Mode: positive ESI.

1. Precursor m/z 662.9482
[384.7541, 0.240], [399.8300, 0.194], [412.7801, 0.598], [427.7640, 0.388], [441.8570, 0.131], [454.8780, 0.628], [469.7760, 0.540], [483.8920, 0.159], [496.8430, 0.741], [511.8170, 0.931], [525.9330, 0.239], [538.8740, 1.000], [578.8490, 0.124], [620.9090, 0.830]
Likely inorganic or metal-containing ion. Eluted at 51.4 min.

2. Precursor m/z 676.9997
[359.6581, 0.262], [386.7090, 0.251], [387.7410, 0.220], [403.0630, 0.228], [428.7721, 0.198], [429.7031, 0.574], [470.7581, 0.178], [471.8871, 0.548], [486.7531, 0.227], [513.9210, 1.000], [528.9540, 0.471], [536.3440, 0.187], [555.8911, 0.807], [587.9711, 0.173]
Likely inorganic or metal-containing ion. Eluted at 51.4 min.

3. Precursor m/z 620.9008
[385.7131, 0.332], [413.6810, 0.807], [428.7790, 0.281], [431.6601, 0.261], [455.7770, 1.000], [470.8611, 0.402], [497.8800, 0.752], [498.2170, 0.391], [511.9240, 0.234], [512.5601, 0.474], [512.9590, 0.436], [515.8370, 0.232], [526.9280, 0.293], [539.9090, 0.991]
Likely inorganic or metal-containing ion. Eluted at 51.4 min.

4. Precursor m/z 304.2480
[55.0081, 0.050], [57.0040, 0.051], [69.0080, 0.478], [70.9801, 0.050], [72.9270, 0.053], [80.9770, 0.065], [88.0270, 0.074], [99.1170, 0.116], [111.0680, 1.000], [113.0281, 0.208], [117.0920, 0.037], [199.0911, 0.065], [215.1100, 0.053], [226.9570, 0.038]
No confident match or formula. Eluted at 51.4 min.

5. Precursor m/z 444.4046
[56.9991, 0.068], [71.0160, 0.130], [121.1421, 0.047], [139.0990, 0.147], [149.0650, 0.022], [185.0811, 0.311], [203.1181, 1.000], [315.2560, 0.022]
Tentative composition C26H54NO4+. A better scan would help confirm this. Much of the strong signal is not assigned to this ion. Eluted at 51.5 min.

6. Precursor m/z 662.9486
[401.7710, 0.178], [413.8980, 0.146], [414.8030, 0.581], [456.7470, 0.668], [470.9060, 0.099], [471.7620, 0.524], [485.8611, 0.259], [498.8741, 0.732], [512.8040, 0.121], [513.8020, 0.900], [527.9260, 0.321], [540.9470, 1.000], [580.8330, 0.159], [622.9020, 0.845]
Likely inorganic or metal-containing ion. Eluted at 51.5 min.

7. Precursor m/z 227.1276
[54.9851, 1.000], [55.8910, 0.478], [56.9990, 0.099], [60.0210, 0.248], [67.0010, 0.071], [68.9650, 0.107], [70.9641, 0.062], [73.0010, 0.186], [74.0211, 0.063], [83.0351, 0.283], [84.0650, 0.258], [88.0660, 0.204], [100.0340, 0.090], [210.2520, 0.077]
Composition C12H19O4+; not identified further. A better scan would help confirm this. Much of the strong signal is not assigned to this ion. Eluted at 51.5 min.

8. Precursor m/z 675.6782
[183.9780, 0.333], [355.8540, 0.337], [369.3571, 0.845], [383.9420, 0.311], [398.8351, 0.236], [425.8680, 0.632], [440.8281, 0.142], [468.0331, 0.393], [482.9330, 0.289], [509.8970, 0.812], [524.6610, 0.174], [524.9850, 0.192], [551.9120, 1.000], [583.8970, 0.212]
Likely inorganic or metal-containing ion. Eluted at 51.5 min.

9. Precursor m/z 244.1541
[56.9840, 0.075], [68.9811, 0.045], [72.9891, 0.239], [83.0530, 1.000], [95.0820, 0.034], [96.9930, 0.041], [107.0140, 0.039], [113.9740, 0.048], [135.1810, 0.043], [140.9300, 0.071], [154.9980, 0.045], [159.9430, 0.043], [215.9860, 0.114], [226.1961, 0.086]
Tentative composition C12H22NO4+. Much of the strong signal is not assigned to this ion. Eluted at 51.5 min.

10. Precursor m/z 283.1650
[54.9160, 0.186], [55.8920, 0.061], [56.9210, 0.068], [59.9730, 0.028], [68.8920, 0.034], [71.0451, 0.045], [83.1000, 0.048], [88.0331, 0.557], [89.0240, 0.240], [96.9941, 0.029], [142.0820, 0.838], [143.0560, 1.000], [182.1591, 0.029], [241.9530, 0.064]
Tentative composition C14H23N2O4+. A better scan would help confirm this. Much of the strong signal is not assigned to this ion. Eluted at 51.5 min.

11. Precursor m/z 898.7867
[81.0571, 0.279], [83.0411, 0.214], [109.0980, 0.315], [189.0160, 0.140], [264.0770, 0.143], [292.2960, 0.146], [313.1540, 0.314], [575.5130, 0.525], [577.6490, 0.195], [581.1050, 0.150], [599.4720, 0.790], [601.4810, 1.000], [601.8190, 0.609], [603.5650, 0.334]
Tentative composition C57H104NO6+. Eluted at 51.5 min.

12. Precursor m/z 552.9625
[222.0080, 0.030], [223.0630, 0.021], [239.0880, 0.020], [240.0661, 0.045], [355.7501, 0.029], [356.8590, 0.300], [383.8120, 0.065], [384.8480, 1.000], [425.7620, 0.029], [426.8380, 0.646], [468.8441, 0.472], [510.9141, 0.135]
Likely inorganic or metal-containing ion. Eluted at 51.5 min.

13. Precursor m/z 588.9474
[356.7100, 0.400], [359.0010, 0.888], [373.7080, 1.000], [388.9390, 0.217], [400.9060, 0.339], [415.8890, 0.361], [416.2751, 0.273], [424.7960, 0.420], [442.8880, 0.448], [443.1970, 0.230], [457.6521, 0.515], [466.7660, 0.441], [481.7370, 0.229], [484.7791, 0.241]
Likely inorganic or metal-containing ion. Eluted at 51.5 min.

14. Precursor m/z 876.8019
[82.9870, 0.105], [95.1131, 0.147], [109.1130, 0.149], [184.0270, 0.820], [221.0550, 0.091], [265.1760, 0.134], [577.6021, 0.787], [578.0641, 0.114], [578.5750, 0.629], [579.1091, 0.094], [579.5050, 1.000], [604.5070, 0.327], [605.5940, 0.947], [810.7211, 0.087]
Tentative composition C55H106NO6+. Eluted at 51.5 min.

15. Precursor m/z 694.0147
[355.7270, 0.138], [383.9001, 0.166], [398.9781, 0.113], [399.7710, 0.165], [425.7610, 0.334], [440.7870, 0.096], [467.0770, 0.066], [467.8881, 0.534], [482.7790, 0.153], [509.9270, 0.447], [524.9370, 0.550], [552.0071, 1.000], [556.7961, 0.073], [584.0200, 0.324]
Likely inorganic or metal-containing ion. Eluted at 51.5 min.

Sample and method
Source: Homo sapiens
Instrument: Orbitrap Eclipse
Material: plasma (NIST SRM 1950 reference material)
Method: MS/MS in quadrupole linear ion trap
Data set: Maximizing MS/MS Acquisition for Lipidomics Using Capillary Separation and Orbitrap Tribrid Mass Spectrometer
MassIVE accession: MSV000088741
